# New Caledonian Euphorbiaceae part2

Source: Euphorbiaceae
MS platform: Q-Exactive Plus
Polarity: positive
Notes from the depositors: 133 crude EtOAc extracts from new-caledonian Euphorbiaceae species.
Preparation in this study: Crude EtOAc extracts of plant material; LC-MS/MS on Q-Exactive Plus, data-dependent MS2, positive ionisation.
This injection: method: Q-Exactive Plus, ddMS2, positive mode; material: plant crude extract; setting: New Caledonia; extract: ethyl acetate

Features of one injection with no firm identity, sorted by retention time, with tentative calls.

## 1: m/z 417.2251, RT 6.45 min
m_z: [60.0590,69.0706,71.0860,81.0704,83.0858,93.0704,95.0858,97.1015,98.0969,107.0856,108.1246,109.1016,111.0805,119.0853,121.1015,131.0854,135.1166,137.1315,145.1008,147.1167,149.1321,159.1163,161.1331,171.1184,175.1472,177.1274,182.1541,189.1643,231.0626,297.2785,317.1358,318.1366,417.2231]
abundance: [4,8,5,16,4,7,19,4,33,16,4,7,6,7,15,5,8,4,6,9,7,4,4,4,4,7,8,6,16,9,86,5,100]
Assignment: Fragments with one fitting formula: 161.1331 C12H17+, 147.1167 C11H15+, 135.1166 C10H15+, 131.0854 C10H11+, 121.1015 C9H13+, 119.0853 C9H11+, 111.0805 C7H11O+, 109.1016 C8H13+, 107.0856 C8H11+, 98.0969 C6H12N+, 95.0858 C7H11+, 93.0704 C7H9+, 81.0704 C6H9+, 71.0860 C5H11+, 69.0706 C5H9+.

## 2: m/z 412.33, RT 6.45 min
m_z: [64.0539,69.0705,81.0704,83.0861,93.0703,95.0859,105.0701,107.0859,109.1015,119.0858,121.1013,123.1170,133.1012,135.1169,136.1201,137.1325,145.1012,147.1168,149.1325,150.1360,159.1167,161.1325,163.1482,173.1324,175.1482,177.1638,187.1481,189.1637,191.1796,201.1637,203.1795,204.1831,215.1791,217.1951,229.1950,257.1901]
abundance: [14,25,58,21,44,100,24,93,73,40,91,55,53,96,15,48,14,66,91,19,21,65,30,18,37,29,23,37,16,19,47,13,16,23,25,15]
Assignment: Ion formula C28H43O2+; adduct and structure open. What was isolated is the M+1 isotope of that ion.

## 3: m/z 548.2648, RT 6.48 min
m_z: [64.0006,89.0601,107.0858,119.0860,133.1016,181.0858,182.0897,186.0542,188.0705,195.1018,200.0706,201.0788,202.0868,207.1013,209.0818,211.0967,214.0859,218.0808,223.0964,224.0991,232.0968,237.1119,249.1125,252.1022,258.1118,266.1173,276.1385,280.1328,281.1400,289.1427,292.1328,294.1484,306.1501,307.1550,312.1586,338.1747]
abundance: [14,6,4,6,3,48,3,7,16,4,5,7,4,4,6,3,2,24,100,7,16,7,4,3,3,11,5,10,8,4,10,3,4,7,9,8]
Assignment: Fragments with one fitting formula: 119.0860 C9H11+, 89.0601 C4H9O2+.

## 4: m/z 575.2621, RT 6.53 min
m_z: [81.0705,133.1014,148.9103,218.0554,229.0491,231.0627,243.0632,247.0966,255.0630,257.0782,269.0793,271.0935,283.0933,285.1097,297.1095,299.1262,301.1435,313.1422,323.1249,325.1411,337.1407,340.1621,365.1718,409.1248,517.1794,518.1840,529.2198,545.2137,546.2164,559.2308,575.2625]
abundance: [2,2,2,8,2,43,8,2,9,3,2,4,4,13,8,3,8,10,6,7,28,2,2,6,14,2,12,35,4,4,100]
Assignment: Fragments with one fitting formula: 133.1014 C10H13+, 81.0705 C6H9+.

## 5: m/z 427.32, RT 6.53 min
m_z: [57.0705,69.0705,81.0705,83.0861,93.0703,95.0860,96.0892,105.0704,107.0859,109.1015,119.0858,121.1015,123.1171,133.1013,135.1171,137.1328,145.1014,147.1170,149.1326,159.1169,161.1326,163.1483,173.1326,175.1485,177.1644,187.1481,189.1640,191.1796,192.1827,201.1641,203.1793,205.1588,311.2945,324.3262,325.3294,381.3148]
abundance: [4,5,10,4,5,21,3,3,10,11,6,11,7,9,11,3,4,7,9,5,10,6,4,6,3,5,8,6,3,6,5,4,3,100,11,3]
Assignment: Fragments with one fitting formula: 163.1483 C12H19+, 161.1326 C12H17+, 159.1169 C12H15+, 149.1326 C11H17+, 147.1170 C11H15+, 135.1171 C10H15+, 133.1013 C10H13+, 123.1171 C9H15+, 121.1015 C9H13+, 119.0858 C9H11+, 109.1015 C8H13+, 107.0859 C8H11+, 95.0860 C7H11+, 93.0703 C7H9+, 81.0705 C6H9+, 69.0705 C5H9+.

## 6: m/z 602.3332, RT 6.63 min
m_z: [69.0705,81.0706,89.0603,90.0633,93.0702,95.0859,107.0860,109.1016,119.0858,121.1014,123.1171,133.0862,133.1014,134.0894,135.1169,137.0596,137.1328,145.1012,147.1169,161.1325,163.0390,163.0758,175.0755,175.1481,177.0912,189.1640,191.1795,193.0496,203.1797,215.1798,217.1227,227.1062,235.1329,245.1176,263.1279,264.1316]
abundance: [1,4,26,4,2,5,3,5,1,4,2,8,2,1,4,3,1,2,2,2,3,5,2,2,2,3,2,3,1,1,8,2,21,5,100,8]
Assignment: Fragments with one fitting formula: 133.0862 C6H13O3+, 95.0859 C7H11+, 89.0603 C4H9O2+.

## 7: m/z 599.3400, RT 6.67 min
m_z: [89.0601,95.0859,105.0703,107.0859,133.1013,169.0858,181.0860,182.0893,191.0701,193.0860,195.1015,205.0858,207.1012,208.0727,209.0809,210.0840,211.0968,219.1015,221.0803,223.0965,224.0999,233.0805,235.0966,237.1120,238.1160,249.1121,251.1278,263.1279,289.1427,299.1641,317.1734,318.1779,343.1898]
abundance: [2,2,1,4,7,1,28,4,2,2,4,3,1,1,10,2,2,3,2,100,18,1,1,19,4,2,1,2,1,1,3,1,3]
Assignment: Fragments with one fitting formula: 133.1013 C10H13+.

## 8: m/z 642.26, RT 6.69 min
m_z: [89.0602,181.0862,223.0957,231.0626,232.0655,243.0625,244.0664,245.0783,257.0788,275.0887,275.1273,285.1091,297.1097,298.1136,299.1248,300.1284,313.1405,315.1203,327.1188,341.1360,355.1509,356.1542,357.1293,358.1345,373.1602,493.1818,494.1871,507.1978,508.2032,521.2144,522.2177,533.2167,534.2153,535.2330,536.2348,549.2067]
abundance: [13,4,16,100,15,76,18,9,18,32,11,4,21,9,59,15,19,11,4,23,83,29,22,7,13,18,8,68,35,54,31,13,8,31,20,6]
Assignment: Likely formula C32H42O12 ([M+Na]+, ion C32H42NaO12+). What was isolated is the M+1 isotope of that ion.

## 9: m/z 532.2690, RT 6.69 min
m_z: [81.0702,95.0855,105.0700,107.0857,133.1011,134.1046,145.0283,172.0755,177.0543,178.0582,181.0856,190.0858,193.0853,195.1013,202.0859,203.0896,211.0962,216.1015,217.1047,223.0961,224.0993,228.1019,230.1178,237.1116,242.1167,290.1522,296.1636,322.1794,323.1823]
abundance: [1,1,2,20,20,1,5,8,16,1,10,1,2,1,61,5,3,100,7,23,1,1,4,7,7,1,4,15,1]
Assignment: Fragments with one fitting formula: 133.1011 C10H13+, 107.0857 C8H11+.

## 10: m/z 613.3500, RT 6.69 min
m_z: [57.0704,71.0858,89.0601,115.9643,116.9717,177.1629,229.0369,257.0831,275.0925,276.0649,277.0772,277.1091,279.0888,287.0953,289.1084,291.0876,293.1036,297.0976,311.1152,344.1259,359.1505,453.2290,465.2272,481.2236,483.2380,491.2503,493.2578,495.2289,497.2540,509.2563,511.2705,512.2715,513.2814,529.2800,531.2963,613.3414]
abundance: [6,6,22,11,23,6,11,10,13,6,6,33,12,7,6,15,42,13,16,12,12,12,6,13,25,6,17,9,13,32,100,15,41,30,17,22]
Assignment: Fragments with one fitting formula: 89.0601 C4H9O2+, 71.0858 C5H11+, 57.0704 C4H9+.

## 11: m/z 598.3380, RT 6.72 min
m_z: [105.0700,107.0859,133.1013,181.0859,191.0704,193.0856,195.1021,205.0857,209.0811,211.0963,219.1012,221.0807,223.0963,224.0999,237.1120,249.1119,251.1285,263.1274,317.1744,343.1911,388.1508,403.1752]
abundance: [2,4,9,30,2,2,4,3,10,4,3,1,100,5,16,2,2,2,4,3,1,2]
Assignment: Fragments with one fitting formula: 133.1013 C10H13+.

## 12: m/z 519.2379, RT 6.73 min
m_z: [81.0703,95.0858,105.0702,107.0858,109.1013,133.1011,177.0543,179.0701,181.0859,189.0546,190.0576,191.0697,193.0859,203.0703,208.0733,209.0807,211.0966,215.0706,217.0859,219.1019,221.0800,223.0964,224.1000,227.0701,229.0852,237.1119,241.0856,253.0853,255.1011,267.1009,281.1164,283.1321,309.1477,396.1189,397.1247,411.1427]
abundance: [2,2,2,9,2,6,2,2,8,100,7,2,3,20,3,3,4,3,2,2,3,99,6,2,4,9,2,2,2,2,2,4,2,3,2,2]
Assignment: Fragments with one fitting formula: 133.1011 C10H13+, 107.0858 C8H11+.

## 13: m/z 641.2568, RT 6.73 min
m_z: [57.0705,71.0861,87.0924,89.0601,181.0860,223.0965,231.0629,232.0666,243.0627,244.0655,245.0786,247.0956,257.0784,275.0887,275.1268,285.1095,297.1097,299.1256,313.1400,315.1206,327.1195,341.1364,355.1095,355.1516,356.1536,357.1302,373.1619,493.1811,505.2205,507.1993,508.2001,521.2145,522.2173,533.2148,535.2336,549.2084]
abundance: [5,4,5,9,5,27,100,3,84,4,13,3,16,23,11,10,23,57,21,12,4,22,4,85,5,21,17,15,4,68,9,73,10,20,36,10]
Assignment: Fragments with one fitting formula: 89.0601 C4H9O2+, 57.0705 C4H9+.

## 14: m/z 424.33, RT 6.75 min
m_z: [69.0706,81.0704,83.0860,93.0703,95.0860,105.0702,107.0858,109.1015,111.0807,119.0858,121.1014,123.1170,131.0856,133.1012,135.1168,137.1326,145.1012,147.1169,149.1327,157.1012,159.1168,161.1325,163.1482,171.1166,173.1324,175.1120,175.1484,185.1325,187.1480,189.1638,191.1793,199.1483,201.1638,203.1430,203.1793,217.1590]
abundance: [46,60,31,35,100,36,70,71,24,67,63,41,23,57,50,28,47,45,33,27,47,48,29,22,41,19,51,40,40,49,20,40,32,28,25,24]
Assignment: Ion formula probably C29H43O2+. What was isolated is the M+1 isotope of that ion.

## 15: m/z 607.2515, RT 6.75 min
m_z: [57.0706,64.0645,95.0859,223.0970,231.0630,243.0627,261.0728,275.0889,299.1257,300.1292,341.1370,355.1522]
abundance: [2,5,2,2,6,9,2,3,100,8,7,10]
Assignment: Unassigned.

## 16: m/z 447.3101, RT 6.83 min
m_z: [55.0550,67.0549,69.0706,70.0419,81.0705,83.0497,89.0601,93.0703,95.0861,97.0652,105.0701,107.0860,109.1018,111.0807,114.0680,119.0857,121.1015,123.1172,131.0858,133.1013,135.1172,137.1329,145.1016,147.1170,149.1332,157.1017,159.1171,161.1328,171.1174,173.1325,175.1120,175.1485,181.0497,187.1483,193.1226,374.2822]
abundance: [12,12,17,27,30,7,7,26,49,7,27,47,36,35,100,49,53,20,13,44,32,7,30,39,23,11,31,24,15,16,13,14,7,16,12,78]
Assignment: Fragments with one fitting formula: 173.1325 C13H17+, 171.1174 C13H15+, 161.1328 C12H17+, 159.1171 C12H15+, 157.1017 C12H13+, 149.1332 C11H17+, 147.1170 C11H15+, 145.1016 C11H13+, 137.1329 C10H17+, 135.1172 C10H15+, 133.1013 C10H13+, 131.0858 C10H11+, 123.1172 C9H15+, 121.1015 C9H13+, 119.0857 C9H11+, 111.0807 C7H11O+, 109.1018 C8H13+, 107.0860 C8H11+, 105.0701 C8H9+, 97.0652 C6H9O+, 95.0861 C7H11+, 93.0703 C7H9+, 89.0601 C4H9O2+, 83.0497 C5H7O+, 81.0705 C6H9+, 69.0706 C5H9+, 67.0549 C5H7+.
